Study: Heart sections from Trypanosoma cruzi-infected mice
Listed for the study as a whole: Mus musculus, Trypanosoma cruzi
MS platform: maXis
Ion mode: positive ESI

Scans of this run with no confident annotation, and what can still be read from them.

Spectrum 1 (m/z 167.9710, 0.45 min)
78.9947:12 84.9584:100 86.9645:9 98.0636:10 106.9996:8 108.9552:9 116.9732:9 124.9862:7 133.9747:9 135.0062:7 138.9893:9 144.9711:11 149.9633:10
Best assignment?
Likely inorganic or metal-containing ion. This scan alone may not settle the call.

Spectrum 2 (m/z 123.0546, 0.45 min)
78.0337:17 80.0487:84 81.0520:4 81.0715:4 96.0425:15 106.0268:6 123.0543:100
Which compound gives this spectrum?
[M+H]+ of C6H6N2O; best candidate, uncertain: Nicotinamide, NC(=O)c1cccnc1.
Possible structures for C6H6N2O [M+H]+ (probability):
  Nicotinamide, NC(=O)c1cccnc1: 64%
  something else: 36%
Annotated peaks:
  123.0543 C6H7N2O+ precursor
  106.0268 C6H4NO+ (NH3 lost)
  96.0425 C5H6NO+ (HCN lost)
  80.0487 C5H6N+ (HNCO lost)
  78.0337 C5H4N+ (CH3NO lost)

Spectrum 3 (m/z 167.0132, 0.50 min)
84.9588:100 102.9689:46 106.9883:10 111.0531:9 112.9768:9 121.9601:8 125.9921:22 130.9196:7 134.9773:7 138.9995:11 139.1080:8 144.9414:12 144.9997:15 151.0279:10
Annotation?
Reads as calcium adduct ion (CaC5H7N2O2+). This scan alone may not settle the call.

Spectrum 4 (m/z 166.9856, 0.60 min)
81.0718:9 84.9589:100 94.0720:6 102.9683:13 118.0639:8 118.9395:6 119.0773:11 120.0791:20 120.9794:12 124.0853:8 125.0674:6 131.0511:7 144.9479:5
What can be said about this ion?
Likely inorganic or metal-containing ion. This scan alone may not settle the call.

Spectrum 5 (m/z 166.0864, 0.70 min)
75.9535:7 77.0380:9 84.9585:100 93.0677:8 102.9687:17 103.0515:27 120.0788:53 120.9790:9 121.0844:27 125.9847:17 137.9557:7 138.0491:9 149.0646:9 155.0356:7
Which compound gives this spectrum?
Composition C9H12NO2+; not identified further. This scan alone may not settle the call. Much of the strong signal is not assigned to this ion.

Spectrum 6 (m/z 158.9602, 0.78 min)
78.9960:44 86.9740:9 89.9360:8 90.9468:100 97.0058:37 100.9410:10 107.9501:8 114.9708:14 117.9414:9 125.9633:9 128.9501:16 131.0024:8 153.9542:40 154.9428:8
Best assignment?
Likely inorganic or metal-containing ion.

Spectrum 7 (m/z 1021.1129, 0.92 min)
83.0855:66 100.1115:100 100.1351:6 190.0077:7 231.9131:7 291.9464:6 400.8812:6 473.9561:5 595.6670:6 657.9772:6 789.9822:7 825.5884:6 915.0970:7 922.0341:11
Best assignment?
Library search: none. No confident formula. By mass alone: 100.1115 C6H14N+, 83.0855 C6H11+.

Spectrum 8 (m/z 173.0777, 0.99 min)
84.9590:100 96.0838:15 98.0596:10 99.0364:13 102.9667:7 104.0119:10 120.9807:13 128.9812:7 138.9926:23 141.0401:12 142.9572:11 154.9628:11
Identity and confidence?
Likely inorganic or metal-containing ion. This scan alone may not settle the call.

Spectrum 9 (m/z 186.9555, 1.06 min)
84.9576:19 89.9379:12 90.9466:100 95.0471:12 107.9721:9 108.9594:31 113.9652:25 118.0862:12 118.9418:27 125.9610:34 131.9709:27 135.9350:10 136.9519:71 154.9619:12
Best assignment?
Likely inorganic or metal-containing ion.

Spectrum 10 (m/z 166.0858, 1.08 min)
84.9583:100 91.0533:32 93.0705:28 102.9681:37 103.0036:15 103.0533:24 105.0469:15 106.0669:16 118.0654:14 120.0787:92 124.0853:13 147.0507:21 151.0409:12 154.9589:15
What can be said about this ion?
Composition C9H12NO2+; not identified further. Much of the strong signal is not assigned to this ion.

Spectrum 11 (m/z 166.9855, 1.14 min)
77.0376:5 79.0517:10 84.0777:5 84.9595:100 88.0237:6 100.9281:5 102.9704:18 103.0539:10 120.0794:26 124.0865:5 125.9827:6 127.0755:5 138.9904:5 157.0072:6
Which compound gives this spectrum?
Likely inorganic or metal-containing ion. This scan alone may not settle the call.

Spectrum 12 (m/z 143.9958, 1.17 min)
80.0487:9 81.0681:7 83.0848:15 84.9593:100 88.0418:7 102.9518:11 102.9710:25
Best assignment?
Likely inorganic or metal-containing ion. This scan alone may not settle the call.

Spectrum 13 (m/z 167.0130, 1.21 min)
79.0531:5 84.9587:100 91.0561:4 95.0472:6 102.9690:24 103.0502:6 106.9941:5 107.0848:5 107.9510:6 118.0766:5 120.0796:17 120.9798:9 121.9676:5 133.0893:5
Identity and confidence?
Likely inorganic or metal-containing ion.

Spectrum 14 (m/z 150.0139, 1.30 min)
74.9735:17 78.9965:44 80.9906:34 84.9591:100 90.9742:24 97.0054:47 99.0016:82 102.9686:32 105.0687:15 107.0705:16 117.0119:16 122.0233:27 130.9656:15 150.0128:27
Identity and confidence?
Likely inorganic or metal-containing ion. This scan alone may not settle the call.

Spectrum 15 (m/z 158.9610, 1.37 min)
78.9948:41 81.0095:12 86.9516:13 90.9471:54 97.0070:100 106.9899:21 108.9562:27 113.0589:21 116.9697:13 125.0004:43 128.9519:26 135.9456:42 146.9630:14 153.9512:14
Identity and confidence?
Likely inorganic or metal-containing ion. This scan alone may not settle the call.
